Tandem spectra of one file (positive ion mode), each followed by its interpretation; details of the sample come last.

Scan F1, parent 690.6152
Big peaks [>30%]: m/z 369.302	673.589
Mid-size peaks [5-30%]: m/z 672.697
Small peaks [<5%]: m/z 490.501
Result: Tentative composition C47H80NO2+. Confidence 0.68. Observed at 1695 s.

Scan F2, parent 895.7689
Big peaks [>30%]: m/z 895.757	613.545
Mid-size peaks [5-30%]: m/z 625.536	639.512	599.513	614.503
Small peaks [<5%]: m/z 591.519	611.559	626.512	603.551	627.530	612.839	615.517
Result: Composition C56H104NaO6+; not identified further. This scan alone may not settle the call. Observed at 1697 s.

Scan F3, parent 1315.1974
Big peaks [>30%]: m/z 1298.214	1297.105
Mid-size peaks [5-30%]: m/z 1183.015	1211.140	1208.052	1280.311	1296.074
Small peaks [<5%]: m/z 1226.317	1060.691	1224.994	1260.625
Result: Composition C90H156NO4+; not identified further. This ion alone may not settle the call. Much of the strong signal is not assigned to this ion. Observed at 1701 s.

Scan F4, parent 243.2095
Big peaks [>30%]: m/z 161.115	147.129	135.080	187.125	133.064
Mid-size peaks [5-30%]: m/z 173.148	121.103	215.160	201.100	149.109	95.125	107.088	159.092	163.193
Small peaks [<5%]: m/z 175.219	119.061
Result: Composition C18H27+; not identified further. This scan alone may not settle the call. Much of the strong signal is not assigned to this ion. Observed at 1701 s.

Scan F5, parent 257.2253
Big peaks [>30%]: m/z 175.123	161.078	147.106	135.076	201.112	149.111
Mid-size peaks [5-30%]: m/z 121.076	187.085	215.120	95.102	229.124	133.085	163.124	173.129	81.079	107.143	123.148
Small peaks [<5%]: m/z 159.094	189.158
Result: Composition C19H29+; not identified further. This scan alone may not settle the call. Much of the strong signal is not assigned to this ion. Observed at 1702 s.

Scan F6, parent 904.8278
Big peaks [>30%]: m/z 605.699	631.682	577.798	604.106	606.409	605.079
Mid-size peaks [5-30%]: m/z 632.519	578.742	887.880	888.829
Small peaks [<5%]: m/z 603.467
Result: Composition C57H110NO6+; not identified further. This scan alone may not settle the call. Observed at 1705 s.

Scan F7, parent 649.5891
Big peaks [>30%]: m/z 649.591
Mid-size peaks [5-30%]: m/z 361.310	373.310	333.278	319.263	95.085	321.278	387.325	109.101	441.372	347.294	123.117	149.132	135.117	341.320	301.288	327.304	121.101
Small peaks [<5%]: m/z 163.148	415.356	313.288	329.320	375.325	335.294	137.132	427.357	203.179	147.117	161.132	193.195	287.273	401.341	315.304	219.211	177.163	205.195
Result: Peaks explained: 373.310 C25H41O2+, 361.310 C24H41O2+, 333.278 C22H37O2+, 321.278 C21H37O2+, 319.263 C21H35O2+, 95.085 C7H11+. Tentative composition C45H77O2+. Confidence 0.77. Observed at 1705 s.

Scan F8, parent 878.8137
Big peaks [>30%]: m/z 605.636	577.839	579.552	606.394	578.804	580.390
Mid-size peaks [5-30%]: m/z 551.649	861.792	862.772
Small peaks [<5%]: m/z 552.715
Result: Tentative composition C55H108NO6+. Much of the strong signal is not assigned to this ion. Observed at 1707 s.

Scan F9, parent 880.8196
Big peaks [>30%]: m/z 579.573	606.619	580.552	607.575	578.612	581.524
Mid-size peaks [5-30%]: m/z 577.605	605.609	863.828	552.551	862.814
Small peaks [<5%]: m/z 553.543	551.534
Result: Tentative composition C55H108NO6+. The selected precursor is its M+2 isotope peak. Observed at 1709 s.

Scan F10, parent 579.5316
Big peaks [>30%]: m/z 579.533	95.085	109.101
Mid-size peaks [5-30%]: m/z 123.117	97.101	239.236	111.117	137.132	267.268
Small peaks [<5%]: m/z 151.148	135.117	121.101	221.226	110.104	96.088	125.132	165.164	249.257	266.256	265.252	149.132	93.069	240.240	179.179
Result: Peaks explained: 123.117 C9H15+, 109.101 C8H13+, 97.101 C7H13+, 95.085 C7H11+. Tentative composition C37H71O4+. Observed at 1711 s.

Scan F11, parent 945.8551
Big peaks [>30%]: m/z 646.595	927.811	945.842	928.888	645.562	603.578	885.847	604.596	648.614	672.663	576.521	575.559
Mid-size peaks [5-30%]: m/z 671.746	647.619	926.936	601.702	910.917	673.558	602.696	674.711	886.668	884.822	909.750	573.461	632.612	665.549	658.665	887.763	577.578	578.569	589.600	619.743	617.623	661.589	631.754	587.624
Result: Tentative composition C59H113N2O6+. This ion alone may not settle the call. Observed at 1713 s.

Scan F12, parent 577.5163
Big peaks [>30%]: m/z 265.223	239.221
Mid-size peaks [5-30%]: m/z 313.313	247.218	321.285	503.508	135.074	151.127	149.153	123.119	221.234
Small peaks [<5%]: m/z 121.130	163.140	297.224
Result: Composition C37H69O4+; not identified further. This scan alone may not settle the call. Observed at 1714 s.

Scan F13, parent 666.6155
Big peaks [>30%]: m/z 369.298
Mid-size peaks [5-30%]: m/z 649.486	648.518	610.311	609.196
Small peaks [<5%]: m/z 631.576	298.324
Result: Tentative composition C45H80NO2+. This scan alone may not settle the call. Much of the strong signal is not assigned to this ion. Observed at 1717 s.

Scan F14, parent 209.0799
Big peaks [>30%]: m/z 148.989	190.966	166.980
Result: Tentative composition C11H13O4+. This scan alone may not settle the call. Much of the strong signal is not assigned to this ion. Observed at 1718 s.

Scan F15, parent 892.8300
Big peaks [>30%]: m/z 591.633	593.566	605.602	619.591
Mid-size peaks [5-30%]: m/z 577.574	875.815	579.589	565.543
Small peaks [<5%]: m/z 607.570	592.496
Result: Tentative composition C56H110NO6+. Observed at 1722 s.

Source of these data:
Organism: Homo sapiens
Instrument: LTQ Velos ETD
Clinical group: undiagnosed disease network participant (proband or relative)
Method: LC-MS/MS lipidomics positive mode
Material: blood plasma
Dataset: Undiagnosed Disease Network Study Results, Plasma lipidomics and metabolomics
